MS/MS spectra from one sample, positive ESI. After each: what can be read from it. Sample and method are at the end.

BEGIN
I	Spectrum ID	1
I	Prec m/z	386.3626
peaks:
154.9359, 39
162.1131, 609 (C7H16NO3+)
229.0429, 55
262.9136, 62
312.8766, 62
318.9058, 47
343.7086, 51
361.0282, 57
364.2054, 57
364.9139, 52
386.3620, 999 (precursor)
END
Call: Ion formula probably C23H48NO3+. Retention 9.0 min.

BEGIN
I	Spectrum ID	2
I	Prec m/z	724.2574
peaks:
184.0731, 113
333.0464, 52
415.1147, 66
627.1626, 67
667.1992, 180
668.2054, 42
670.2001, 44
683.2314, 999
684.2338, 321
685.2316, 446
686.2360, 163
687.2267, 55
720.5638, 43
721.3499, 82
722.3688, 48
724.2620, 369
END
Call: Ranked ion formulas (unconfirmed): C35H43NNaO14+ (86% of fragment height). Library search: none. Retention 11.0 min.

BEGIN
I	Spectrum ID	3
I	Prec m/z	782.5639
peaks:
146.9824, 278 (C2H5NaO4P+)
184.0742, 999
185.0746, 61
186.0923, 48 (C12H12NO+)
255.1459, 48
265.2531, 41
299.2548, 47
357.2355, 67
427.3187, 70
467.2545, 62 (C23H41NaO6P+)
500.3551, 60
504.3499, 45
575.4902, 70
576.5011, 41
577.5132, 84
599.4952, 107
600.5189, 65
601.5041, 48
605.3829, 54
693.5207, 47
721.4784, 50
723.5115, 65
780.5462, 107
782.5638, 519 (precursor)
END
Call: Ion formula probably C42H82NNaO8P+. This ion alone may not settle the call. Retention 10.0 min.

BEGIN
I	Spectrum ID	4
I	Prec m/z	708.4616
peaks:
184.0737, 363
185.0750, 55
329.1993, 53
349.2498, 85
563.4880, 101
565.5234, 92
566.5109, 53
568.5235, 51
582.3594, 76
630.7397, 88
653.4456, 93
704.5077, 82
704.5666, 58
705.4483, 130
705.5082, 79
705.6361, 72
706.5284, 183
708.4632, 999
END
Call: Ion formula probably C39H67NO8P+. Retention 10.4 min.

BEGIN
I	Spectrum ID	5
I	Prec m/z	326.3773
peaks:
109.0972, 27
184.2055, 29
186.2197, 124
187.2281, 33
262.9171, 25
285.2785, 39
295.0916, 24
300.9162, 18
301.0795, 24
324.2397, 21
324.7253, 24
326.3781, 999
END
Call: Ion formula probably C22H48N+. Retention 8.4 min.

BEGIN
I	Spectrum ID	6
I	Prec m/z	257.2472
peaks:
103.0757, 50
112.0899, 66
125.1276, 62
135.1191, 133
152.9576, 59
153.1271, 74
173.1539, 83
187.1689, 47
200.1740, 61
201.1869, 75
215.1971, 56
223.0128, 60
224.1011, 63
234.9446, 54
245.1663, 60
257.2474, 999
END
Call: The ion is C16H33O2+. A better scan would help confirm this. Retention 9.8 min.

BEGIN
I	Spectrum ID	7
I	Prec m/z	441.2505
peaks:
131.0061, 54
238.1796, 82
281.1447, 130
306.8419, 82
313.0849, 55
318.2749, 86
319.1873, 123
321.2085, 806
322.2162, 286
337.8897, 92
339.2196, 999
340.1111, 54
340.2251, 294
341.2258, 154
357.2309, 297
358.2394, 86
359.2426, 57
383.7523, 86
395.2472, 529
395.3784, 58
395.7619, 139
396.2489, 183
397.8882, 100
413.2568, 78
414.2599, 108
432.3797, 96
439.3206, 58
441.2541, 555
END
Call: Losses from the precursor: CH2O2 to 395.2472. Ranked ion formulas (unconfirmed): C24H33N4O4+ (72% of fragment height). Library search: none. Retention 9.5 min.

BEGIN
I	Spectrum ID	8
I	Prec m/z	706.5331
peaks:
51.0596, 65
184.0735, 999 (C5H15NO4P+)
185.0747, 111
219.1749, 45 (C15H23O+)
314.3031, 61 (C19H40NO2+)
331.9175, 63
349.2066, 44
353.2711, 110 (C21H37O4+)
379.2795, 110
387.8597, 51
478.3293, 42 (C24H49NO6P+)
551.4104, 67 (C29H60O7P+)
570.9138, 52
601.7581, 63
703.2197, 50
706.5345, 376 (precursor)
END
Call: A weak lead: PC 30:0, C38H76NO8P, [M+H]+. A better scan would help confirm this. Retention 9.3 min.

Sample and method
MS platform: maXis
This injection: time: baseline (visit 1); method: C18 reversed-phase UPLC, maXis Q-TOF, positive ESI; clinical group: chronic periodontitis
Title: Periodontitis
Accession: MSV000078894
